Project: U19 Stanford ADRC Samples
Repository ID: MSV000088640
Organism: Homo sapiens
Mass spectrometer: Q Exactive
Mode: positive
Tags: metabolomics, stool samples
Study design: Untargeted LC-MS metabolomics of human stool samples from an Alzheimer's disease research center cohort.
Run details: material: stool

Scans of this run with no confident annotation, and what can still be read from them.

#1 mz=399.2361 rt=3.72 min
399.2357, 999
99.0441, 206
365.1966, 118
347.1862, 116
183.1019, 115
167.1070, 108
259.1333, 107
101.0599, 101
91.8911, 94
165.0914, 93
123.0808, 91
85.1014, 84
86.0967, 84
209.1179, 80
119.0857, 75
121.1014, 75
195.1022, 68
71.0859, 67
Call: Small ions: 167.1070 C10H15O2+, 165.0914 C10H13O2+, 123.0808 C8H11O+, 121.1014 C9H13+, 119.0857 C9H11+, 101.0599 C5H9O2+, 99.0441 C5H7O2+, 86.0967 C5H12N+, 85.1014 C6H13+, 71.0859 C5H11+. Commonly read as 86.0967 (leucine or isoleucine immonium), though other structures fit.

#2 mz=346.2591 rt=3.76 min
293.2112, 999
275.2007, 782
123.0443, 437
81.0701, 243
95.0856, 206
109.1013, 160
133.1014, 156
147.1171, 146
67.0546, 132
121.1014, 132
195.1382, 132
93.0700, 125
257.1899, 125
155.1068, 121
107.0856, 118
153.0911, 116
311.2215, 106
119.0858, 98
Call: Tentatively the lipid FA 18:2;O3 (C18H32O5, [M+NH4]+).
Assigned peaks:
67.0546 C5H7+
81.0701 C6H9+
93.0700 C7H9+
95.0856 C7H11+
107.0856 C8H11+
109.1013 C8H13+
119.0858 C9H11+
121.1014 C9H13+
123.0443 C7H7O2+
133.1014 C10H13+
147.1171 C11H15+ (loss of C7H21NO5)
153.0911 C9H13O2+ (loss of C9H23NO3)
155.1068 C9H15O2+ (loss of C9H21NO3)
257.1899 C18H25O+ (loss of H11NO4)
275.2007 C18H27O2+ (loss of H9NO3)
293.2112 C18H29O3+ (loss of 2 H2O + NH3)
311.2215 C18H31O4+ (loss of H2O + NH3)

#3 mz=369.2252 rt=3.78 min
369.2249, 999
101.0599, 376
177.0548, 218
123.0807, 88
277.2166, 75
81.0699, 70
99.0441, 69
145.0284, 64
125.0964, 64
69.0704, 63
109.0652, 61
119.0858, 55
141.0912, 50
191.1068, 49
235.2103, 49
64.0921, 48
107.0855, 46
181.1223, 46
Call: Tentatively the lipid FA 18:1;O4 (C18H34O6, [M+Na]+). This ion alone may not settle the call.
Assigned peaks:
69.0704 C5H9+
81.0699 C6H9+
99.0441 C5H7O2+
101.0599 C5H9O2+
107.0855 C8H11+
109.0652 C7H9O+
119.0858 C9H11+
123.0807 C8H11O+
125.0964 C8H13O+
141.0912 C8H13O2+
181.1223 C11H17O2+ (loss of C7H17NaO4)
191.1068 C12H15O2+ (loss of C6H19NaO4)
277.2166 C18H29O2+ (loss of H5NaO4)
369.2249 C18H34NaO6+ (precursor)

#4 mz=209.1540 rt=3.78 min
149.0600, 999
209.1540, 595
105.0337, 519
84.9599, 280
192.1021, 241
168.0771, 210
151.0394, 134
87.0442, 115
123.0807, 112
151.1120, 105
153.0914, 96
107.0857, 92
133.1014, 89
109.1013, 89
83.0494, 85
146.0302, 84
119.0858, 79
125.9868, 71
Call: Ion formula C13H21O2+; adduct and structure open. A better scan would help confirm this. Much of the strong signal is not assigned to this ion.

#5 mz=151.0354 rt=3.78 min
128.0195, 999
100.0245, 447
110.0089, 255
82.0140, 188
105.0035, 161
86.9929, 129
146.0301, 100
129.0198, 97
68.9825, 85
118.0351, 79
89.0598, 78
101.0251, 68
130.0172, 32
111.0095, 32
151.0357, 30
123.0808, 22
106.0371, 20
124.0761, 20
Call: Reads as magnesium adduct ion (MgC5H7N2O2+).

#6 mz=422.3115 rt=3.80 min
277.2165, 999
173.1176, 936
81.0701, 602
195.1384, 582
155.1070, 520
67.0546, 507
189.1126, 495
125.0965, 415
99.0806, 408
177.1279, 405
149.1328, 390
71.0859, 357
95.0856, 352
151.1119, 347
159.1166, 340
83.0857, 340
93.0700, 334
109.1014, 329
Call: Probably MG 18:1;O3, C21H40O7, as [M+NH4]+.
Assigned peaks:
67.0546 C5H7+
71.0859 C5H11+
81.0701 C6H9+
83.0857 C6H11+
93.0700 C7H9+
95.0856 C7H11+
99.0806 C6H11O+
109.1014 C8H13+
125.0965 C8H13O+
149.1328 C11H17+
151.1119 C10H15O+
155.1070 C9H15O2+
159.1166 C12H15+
173.1176 C9H17O3+
177.1279 C12H17O+
189.1126 C9H17O4+
195.1384 C12H19O2+
277.2165 C18H29O2+ (loss of C3H15NO5)

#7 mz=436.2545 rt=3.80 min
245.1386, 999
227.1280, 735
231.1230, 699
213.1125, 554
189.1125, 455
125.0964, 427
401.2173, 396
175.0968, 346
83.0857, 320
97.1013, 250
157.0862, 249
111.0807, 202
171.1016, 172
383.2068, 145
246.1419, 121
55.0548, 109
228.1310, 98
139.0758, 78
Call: Best ion formula, uncertain: C20H38NO9+.
Assigned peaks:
55.0548 C4H7+
83.0857 C6H11+
97.1013 C7H13+
111.0807 C7H11O+
125.0964 C8H13O+
139.0758 C8H11O2+
157.0862 C8H13O3+
171.1016 C9H15O3+
175.0968 C8H15O4+
189.1125 C9H17O4+
213.1125 C11H17O4+
227.1280 C12H19O4+
231.1230 C11H19O5+
245.1386 C12H21O5+ (loss of C8H17NO4)
383.2068 C20H31O7+ (loss of 2 H2O + NH3)
401.2173 C20H33O8+ (loss of H2O + NH3)

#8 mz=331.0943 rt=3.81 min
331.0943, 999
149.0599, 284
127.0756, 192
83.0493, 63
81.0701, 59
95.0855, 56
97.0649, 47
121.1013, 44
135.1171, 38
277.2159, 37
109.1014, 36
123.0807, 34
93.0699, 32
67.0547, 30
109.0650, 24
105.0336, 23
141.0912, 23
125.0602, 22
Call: Formula candidates: C14H20O7P+, score 0.68; C19H16NaO4+, score 0.19. Top candidate: [M+H]+ of C14H19O7P. Assuming C14H20O7P+: assigned ions: 149.0599 C9H9O2+, 141.0912 C8H13O2+, 135.1171 C10H15+, 127.0756 C7H11O2+, 125.0602 C7H9O2+, 123.0807 C8H11O+, 121.1013 C9H13+, 109.1014 C8H13+, 109.0650 C7H9O+, 105.0336 C7H5O+, 97.0649 C6H9O+, 95.0855 C7H11+, 93.0699 C7H9+, 83.0493 C5H7O+, 81.0701 C6H9+, 67.0547 C5H7+.
